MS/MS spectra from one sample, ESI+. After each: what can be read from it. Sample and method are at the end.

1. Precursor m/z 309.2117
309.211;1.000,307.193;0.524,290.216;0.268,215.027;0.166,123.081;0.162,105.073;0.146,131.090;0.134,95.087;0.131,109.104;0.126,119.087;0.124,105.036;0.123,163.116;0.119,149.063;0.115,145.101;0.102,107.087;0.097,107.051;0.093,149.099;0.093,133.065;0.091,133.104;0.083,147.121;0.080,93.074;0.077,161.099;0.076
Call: By mass alone: 107.087 C8H11+, 95.087 C7H11+. tR 4.5 min.

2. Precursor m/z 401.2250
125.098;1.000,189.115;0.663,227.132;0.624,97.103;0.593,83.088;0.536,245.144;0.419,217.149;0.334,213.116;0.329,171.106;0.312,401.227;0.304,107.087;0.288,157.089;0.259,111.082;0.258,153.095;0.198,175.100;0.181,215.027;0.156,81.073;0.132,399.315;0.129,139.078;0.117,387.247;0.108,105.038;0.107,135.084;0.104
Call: By mass alone: 111.082 C7H11O+, 107.087 C8H11+. tR 4.6 min.

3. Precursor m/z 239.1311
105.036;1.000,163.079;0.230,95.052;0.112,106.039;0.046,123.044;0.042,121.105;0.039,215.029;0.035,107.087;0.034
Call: Tentative formulas, best first: C10H23O4S+ (score 0.16, explains 67%). tR 5.2 min.

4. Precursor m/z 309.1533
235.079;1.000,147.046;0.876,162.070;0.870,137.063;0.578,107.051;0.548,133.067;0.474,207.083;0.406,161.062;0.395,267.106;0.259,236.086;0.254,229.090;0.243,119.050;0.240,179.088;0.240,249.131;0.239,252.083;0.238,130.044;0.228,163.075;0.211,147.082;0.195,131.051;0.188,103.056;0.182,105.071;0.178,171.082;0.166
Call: Tentative formulas, best first: C17H25O3S+ (score 0.49, explains 100%). Neutral losses: C3H6 to 267.106, C2H4O2 to 249.131. tR 5.4 min.

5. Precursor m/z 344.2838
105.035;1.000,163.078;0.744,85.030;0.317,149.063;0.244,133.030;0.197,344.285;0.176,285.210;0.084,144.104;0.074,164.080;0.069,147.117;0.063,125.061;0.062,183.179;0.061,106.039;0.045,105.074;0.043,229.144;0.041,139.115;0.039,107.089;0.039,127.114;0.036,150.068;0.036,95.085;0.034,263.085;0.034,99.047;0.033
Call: Ion formula probably C19H38NO4+. A better scan would help confirm this. Estimated probability 0.82. tR 5.7 min.
Peak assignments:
- 85.030: C4H5O2+
- 105.035: C7H5O+
- 125.061: C7H9O2+
- 147.117: C11H15+
- 229.144: C12H21O4+
- 285.210: C16H29O4+ (C3H9N lost)

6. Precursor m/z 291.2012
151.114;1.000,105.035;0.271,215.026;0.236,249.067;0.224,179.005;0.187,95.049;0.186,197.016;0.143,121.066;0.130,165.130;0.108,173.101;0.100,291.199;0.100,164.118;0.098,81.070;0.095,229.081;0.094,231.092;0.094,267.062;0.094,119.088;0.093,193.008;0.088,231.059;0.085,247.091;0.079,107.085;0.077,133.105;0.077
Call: Tentative formulas, best first: C15H31O3S+ (score 0.09, explains 46%). tR 6.3 min.

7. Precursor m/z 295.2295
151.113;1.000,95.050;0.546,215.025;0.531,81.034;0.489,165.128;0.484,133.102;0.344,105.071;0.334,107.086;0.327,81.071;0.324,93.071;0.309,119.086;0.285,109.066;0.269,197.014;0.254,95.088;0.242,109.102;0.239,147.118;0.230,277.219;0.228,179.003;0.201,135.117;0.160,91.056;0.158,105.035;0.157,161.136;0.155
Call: A weak lead: FA 18:3;O, C18H30O3, [M+H]+. Estimated probability 0.69. tR 6.8 min.
Peak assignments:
- 81.034: C5H5O+
- 81.071: C6H9+
- 91.056: C7H7+
- 93.071: C7H9+
- 95.050: C6H7O+
- 105.035: C7H5O+
- 105.071: C8H9+
- 107.086: C8H11+
- 109.066: C7H9O+
- 109.102: C8H13+
- 119.086: C9H11+
- 133.102: C10H13+
- 135.117: C10H15+
- 147.118: C11H15+
- 151.113: C10H15O+
- 165.128: C11H17O+
- 277.219: C18H29O2+ (H2O lost)

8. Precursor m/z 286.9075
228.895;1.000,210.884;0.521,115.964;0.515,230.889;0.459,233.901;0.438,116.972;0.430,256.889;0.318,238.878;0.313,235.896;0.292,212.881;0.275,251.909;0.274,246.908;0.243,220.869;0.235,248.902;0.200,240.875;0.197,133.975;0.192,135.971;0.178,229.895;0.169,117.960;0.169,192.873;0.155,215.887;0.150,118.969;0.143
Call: Likely inorganic or metal-containing ion. Estimated probability 0.80. tR 12.0 min.

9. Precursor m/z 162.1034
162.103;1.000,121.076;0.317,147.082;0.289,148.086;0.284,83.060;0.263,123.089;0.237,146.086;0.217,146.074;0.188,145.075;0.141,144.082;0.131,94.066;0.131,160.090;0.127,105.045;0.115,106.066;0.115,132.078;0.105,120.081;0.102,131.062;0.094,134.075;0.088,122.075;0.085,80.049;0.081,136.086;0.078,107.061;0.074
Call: Ion formula probably C9H12N3+. Estimated probability 0.56. tR 12.2 min.
Peak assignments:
- 80.049: C5H6N+ (C4H6N2 lost)
- 83.060: C4H7N2+ (C5H5N lost)
- 94.066: C6H8N+ (C3H4N2 lost)
- 105.045: C6H5N2+ (C3H7N lost)
- 106.066: C7H8N+ (C2H4N2 lost)
- 107.061: C6H7N2+ (C3H5N lost)
- 120.081: C8H10N+ (CH2N2 lost)
- 121.076: C7H9N2+ (C2H3N lost)
- 131.062: C8H7N2+ (CH5N lost)
- 136.086: C7H10N3+ (C2H2 lost)
- 145.075: C9H9N2+ (NH3 lost)
- 148.086: C8H10N3+ (CH2 lost)
- 162.103: C9H12N3+ (precursor)

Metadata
Species: Homo sapiens
Mass spectrometer: maXis
Preparation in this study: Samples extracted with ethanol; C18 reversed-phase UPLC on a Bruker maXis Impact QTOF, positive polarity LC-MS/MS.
Method: C18 RP-UPLC maXis Impact positive mode
Clinical group: healthy late preterm infant
Material: oral cavity swab
Tags: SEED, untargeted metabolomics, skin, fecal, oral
